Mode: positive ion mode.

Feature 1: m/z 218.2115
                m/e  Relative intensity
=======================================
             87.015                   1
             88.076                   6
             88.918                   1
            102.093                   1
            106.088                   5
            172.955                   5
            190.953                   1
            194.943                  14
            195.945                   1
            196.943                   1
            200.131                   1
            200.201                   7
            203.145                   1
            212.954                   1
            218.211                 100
Ion formula C12H28NO2+; adduct and structure open. Observed at 171 s.

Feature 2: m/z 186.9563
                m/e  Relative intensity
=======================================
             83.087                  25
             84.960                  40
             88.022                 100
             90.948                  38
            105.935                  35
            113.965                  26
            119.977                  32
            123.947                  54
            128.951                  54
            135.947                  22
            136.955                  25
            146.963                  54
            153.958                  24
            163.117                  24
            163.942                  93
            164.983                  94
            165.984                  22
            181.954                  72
Reads as inorganic or metal-containing ion. (p = 0.80). Observed at 173 s.

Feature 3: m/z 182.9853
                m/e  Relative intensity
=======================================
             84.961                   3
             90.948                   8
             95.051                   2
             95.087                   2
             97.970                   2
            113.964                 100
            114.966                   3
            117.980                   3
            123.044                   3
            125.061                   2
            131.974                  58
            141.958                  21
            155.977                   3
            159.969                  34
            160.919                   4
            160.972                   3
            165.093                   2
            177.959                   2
Reads as inorganic or metal-containing ion. (p = 0.80). Observed at 174 s.

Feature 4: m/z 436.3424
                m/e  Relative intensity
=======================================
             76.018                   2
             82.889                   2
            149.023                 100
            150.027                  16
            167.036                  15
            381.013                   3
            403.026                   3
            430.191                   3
Tentative composition C26H46NO4+. A better scan would help confirm this. (p = 0.70). Observed at 174 s.
Assigned peaks: 149.023 = C8H5O3+

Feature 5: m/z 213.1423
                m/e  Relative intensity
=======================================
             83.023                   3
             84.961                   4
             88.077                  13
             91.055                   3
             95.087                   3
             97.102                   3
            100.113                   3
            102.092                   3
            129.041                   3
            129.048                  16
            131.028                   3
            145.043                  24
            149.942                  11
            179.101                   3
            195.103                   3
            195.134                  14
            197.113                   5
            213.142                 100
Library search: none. No confident formula. Small ions: 100.113 C6H14N+, 97.102 C7H13+. Observed at 179 s.

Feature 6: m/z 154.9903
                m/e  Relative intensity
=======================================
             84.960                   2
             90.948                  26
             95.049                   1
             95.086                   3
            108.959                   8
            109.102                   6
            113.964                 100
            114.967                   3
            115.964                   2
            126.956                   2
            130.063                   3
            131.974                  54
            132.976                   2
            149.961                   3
Reads as inorganic or metal-containing ion. (p = 0.80). Observed at 181 s.

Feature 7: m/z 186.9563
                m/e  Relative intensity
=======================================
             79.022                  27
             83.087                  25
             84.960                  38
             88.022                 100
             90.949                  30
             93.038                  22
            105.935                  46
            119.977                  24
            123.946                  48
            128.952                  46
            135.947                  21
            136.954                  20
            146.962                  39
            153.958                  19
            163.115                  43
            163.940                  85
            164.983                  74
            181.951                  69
Reads as inorganic or metal-containing ion. (p = 0.80). Observed at 194 s.

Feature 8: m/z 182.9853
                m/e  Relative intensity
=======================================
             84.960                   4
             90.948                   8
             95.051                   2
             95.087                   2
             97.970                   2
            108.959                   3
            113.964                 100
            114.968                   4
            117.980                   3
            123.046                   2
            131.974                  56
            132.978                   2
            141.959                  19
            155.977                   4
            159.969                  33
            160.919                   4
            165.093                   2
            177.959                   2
Reads as inorganic or metal-containing ion. (p = 0.80). Observed at 195 s.

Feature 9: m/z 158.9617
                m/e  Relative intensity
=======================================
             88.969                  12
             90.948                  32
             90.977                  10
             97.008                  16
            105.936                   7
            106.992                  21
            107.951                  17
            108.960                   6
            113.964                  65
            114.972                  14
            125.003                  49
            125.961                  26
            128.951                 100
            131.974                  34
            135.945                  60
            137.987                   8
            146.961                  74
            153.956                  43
Reads as inorganic or metal-containing ion. (p = 0.80). Observed at 196 s.

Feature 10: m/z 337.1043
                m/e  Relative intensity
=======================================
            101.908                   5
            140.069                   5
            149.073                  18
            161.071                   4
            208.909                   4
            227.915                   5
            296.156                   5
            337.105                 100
Ion formula C18H18NaO5+; adduct and structure open. This ion alone may not settle the call. Observed at 197 s.

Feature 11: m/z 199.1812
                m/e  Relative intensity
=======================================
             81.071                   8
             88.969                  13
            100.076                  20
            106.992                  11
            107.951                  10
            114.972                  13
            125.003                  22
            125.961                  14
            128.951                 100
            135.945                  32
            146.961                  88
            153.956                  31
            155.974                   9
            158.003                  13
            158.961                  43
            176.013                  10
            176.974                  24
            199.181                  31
Tentative composition C11H23N2O+. The call may need more than this one scan. Much of the strong signal is not assigned to this ion. Observed at 197 s.

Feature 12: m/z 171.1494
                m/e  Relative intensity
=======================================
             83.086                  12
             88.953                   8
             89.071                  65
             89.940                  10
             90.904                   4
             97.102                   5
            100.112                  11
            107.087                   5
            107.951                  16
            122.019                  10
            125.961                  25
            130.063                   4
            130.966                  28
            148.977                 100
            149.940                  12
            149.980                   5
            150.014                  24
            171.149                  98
Tentative composition C9H19N2O+. The call may need more than this one scan. Much of the strong signal is not assigned to this ion. Observed at 199 s.

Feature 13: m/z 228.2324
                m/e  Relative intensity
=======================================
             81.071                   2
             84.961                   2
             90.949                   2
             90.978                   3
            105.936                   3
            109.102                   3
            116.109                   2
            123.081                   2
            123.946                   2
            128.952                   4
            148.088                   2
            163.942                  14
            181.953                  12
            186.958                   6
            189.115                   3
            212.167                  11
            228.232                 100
Reads as inorganic or metal-containing ion. A better scan would help confirm this. (p = 0.78). Observed at 203 s.

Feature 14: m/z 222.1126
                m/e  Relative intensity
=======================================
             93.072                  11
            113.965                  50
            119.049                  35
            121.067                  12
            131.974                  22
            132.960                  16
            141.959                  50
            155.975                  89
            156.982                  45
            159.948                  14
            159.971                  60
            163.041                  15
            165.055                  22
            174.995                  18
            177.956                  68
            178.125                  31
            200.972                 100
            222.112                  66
Tentative composition C12H16NO3+. The call may need more than this one scan. Much of the strong signal is not assigned to this ion. Observed at 206 s.

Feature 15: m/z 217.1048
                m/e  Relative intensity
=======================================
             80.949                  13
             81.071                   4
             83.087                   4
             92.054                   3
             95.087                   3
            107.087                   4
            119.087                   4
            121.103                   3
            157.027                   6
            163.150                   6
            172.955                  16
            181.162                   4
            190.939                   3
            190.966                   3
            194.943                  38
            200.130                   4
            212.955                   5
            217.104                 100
Reads as inorganic or metal-containing ion. A better scan would help confirm this. (p = 0.78). Observed at 207 s.

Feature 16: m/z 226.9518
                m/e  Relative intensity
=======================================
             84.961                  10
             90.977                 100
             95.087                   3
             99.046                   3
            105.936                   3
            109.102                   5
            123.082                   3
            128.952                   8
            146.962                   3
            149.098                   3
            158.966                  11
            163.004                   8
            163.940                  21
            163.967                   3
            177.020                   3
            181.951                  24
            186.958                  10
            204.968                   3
Reads as inorganic or metal-containing ion. (p = 0.80). Observed at 207 s.

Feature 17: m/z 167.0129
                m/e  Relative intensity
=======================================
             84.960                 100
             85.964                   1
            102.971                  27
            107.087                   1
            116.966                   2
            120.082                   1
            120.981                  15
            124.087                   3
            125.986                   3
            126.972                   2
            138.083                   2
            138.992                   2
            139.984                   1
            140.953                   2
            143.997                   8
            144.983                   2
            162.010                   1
Reads as inorganic or metal-containing ion. (p = 0.80). Observed at 208 s.

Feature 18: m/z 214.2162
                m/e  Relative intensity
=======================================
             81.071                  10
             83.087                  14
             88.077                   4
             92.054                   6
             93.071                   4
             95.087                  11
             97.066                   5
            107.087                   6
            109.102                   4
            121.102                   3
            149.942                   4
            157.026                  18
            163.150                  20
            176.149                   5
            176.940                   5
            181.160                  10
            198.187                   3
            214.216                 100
Tentative composition C13H28NO+. The call may need more than this one scan. Observed at 208 s.

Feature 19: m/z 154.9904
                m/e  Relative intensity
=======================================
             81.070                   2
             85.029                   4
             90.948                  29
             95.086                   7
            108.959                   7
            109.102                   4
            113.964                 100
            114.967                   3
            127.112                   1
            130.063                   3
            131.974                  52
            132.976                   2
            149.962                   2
Probably not a sample metabolite as such: iron adduct ion, FeC4H7N2O+. (p = 0.92). Observed at 209 s.

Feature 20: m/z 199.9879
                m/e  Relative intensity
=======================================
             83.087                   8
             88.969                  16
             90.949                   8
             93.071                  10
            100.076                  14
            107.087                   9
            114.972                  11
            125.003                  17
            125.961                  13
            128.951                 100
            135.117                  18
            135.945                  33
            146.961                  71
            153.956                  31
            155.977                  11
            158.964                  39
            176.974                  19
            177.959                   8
Reads as inorganic or metal-containing ion. (p = 0.80). Observed at 216 s.

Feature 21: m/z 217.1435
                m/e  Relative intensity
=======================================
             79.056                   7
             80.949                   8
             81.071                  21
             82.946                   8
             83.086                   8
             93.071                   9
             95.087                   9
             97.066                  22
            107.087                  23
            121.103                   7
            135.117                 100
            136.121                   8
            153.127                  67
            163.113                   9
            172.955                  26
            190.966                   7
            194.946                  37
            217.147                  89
Likely Undecanedioic acid, O=C(O)CCCCCCCCCC(=O)O (C11H20O4, [M+H]+). Likely class: Fatty Acyls. (p = 0.87). Observed at 217 s.
Assigned peaks: 83.086 = C6H11+ | 93.071 = C7H9+ | 95.087 = C7H11+ | 135.117 = C10H15+ (loss of CH6O4) | 153.127 = C10H17O+ (loss of CH2O2 + H2O) | 217.147 = C11H21O4+ (precursor)
Candidates for C11H20O4 [M+H]+, with the chance of each: Undecanedioic acid, O=C(O)CCCCCCCCCC(=O)O (0.87) | none of these (0.13)

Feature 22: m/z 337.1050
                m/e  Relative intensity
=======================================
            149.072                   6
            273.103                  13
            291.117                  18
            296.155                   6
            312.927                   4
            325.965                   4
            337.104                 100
Tentative composition C16H13N6O3+. A better scan would help confirm this. Observed at 218 s.

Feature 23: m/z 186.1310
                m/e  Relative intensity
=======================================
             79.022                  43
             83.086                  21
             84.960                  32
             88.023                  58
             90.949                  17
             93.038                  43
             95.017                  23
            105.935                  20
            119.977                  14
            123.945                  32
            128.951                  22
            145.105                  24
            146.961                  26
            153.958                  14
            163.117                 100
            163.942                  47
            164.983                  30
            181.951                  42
Tentative composition C10H20NS+. Much of the strong signal is not assigned to this ion. Observed at 219 s.

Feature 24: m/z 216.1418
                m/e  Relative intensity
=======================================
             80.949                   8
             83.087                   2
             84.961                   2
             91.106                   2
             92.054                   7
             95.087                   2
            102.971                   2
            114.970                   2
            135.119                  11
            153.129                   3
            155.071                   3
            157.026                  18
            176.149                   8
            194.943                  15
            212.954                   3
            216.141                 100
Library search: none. No confident formula. Small ions: 83.087 C6H11+. Observed at 221 s.

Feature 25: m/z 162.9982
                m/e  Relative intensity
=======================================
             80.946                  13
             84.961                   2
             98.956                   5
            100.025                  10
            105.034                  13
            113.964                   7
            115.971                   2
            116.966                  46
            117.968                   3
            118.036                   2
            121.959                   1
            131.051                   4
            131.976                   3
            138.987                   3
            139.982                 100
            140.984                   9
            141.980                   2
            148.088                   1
Reads as inorganic or metal-containing ion. (p = 0.80). Observed at 222 s.

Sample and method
Organism: Homo sapiens
MS platform: Q Exactive
Preparation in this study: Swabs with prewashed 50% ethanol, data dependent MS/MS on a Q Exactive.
Material: skin or object surface swab
Extract: 50% ethanol swab
Project: MS Group 4 Person 4.1 through 4.4
Repository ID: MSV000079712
